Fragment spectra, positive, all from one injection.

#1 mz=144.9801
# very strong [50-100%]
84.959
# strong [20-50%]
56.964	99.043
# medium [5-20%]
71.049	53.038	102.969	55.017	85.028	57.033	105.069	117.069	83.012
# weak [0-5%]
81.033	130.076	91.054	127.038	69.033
Likely inorganic or metal-containing ion. A better scan would help confirm this. Confidence 0.78. Elutes at 17.2 min.

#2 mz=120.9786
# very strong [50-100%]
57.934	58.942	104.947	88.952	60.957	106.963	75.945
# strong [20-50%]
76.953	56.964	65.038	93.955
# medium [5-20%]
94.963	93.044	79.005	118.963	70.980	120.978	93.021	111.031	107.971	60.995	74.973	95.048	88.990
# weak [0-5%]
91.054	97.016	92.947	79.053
Likely inorganic or metal-containing ion. Confidence 0.80. Elutes at 17.2 min.

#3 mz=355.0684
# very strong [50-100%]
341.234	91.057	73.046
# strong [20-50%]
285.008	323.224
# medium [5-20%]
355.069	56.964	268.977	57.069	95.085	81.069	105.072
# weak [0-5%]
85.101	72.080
Likely metal adduct ion. Confidence 0.97. Elutes at 17.2 min.

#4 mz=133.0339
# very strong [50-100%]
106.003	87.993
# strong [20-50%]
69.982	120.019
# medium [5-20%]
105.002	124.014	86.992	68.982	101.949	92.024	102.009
Reads as magnesium adduct ion (MgC3H9O4+). A better scan would help confirm this. Confidence 0.95. Elutes at 17.2 min.

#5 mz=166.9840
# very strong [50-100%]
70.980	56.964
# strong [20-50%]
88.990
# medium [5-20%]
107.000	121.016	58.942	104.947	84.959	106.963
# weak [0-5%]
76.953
Likely inorganic or metal-containing ion. Confidence 0.80. Elutes at 17.3 min.

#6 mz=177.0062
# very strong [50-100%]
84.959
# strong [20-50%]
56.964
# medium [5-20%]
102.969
Likely inorganic or metal-containing ion. Confidence 0.80. Elutes at 17.3 min.

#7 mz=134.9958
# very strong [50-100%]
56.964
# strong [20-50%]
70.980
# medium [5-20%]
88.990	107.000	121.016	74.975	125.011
Reads as calcium adduct ion (CaC2H7O4+). Confidence 0.93. Elutes at 17.3 min.

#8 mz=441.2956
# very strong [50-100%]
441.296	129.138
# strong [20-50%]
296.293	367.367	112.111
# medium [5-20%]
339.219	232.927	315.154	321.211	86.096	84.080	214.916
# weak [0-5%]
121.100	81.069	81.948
Best ion formula, uncertain: C26H42NaO4+. A better scan would help confirm this. Elutes at 17.3 min.

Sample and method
Instrument: Orbitrap Fusion Lumos
Run details: run type: blank; method: C18 HSS T3, positive mode
Data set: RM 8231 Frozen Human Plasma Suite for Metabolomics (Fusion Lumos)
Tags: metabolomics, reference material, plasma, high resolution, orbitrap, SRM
